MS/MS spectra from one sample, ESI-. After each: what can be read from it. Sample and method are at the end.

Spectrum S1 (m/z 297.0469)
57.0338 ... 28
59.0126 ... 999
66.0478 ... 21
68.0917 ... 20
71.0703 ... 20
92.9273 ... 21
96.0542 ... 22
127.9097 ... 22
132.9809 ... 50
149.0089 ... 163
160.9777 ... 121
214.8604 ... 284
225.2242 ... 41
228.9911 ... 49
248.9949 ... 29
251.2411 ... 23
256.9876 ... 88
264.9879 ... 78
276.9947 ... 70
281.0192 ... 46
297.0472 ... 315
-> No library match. Candidate ion formulas, none certain: C10H9N4O7- 0.21. The spectrum may be mixed. RT = 9.4 min Energy setting: 40.

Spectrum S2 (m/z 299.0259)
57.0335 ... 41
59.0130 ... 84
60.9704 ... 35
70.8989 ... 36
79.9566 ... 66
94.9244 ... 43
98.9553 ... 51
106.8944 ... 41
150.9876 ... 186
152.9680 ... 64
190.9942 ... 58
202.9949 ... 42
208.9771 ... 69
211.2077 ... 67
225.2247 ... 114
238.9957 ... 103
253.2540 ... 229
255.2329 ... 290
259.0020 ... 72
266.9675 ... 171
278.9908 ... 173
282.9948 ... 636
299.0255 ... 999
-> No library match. No confident formula. The spectrum may be mixed. RT = 9.4 min Energy setting: 40.

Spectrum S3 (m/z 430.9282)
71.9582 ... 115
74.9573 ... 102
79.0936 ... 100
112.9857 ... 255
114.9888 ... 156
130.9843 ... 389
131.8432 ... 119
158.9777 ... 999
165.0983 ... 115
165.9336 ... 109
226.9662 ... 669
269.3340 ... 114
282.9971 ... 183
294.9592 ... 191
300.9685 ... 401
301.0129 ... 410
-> Likely inorganic or metal-containing ion. (p = 0.80) The spectrum may be mixed. RT = 9.4 min Energy setting: 40.

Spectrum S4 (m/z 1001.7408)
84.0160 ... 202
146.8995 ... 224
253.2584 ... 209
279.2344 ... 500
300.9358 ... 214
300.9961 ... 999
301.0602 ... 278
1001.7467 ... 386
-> Ion formula probably C59H103NO9P-. The selected precursor is its M+1 isotope peak. RT = 9.6 min Energy setting: 40.

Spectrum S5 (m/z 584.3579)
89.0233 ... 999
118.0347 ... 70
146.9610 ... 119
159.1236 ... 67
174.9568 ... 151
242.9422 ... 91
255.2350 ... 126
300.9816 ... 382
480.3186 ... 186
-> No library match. No confident formula. RT = 9.6 min Energy setting: 40.

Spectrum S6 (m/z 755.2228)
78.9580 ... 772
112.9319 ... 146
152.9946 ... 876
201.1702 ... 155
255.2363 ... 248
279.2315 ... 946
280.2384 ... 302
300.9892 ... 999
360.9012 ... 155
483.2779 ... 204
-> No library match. Candidate ion formulas, none certain: C24H44N4O21P- 0.19. The spectrum may be mixed. RT = 9.8 min Energy setting: 40.

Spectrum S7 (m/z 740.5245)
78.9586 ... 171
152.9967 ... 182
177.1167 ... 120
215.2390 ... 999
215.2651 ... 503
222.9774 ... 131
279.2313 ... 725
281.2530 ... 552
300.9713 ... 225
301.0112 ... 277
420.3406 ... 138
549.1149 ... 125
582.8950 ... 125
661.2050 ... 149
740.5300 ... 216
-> Ion formula C41H75NO8P-; adduct and structure open. RT = 9.9 min Energy setting: 40.

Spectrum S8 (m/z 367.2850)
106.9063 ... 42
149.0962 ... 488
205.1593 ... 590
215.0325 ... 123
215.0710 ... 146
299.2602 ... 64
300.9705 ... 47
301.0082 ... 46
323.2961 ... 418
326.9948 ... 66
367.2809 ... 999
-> Ion formula probably C22H39O4-. (p = 0.63) The spectrum may be mixed. RT = 9.9 min Energy setting: 40.
Annotated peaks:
  367.2809: C22H39O4- (precursor)
  205.1593: C14H21O-
  149.0962: C10H13O-

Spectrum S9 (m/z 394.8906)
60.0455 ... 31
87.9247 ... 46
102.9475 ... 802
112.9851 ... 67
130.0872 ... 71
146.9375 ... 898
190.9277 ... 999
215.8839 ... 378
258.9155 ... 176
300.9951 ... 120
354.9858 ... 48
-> Likely inorganic or metal-containing ion. (p = 0.80). RT = 9.9 min Energy setting: 40.

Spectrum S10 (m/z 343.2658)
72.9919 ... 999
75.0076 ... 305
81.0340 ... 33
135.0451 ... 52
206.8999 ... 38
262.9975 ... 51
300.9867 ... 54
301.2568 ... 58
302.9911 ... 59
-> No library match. No confident formula. The spectrum may be mixed. RT = 9.9 min Energy setting: 40.

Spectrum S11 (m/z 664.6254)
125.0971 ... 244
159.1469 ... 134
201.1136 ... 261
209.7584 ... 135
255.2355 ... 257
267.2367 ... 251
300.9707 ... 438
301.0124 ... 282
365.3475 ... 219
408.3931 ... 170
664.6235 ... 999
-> Ion formula probably C42H82NO4-. RT = 9.9 min Energy setting: 40.

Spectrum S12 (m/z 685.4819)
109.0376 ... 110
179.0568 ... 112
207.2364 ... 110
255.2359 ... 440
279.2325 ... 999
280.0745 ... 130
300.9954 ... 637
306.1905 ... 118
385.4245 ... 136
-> Ion formula C38H70O8P-; adduct and structure open. A better scan would help confirm this. RT = 9.9 min Energy setting: 40.

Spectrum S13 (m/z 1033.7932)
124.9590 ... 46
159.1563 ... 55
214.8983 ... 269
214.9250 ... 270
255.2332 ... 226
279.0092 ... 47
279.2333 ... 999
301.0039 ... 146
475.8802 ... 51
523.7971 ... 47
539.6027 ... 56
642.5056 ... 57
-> Ion formula probably C61H109O12-. RT = 10.0 min Energy setting: 40.

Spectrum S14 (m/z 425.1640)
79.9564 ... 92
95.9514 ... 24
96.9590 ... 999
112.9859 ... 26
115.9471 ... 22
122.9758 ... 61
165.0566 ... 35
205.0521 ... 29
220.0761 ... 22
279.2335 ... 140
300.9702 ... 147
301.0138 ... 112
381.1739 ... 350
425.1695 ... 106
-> Ion formula probably C21H29O7S-. (p = 0.63) The spectrum may be mixed. RT = 10.0 min Energy setting: 40.
Annotated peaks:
  96.9590: HO4S-

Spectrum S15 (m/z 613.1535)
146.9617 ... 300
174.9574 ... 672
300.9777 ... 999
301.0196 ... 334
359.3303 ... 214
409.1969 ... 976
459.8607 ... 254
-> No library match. Candidate ion formulas, none certain: C17H35N4O16P2- 0.59. RT = 10.0 min Energy setting: 40.

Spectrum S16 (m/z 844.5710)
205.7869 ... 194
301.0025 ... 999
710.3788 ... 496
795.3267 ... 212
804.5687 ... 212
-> Ion formula probably C45H83NO11P-. RT = 10.1 min Energy setting: 40.

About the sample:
Organism: Triticum aestivum
Acquired on: Thermo Q Exactive HF-X Orbitrap
Study design: Two high-quality wheat cultivars with different processing quality were compared by untargeted metabolomics of mature grains. The design compares cultivar ZM7698 with ZM22 (the control), with six replicates each, in positive and negative ionisation modes.
Strain: Zhengmai 7698
Extract: 80% methanol
Material: grain
Method: negative polarity, C18
Run details: chromatography: Reversed phase; Thermo Hypersil GOLD C18 (100 x 2.1mm, 1.9um)
Study: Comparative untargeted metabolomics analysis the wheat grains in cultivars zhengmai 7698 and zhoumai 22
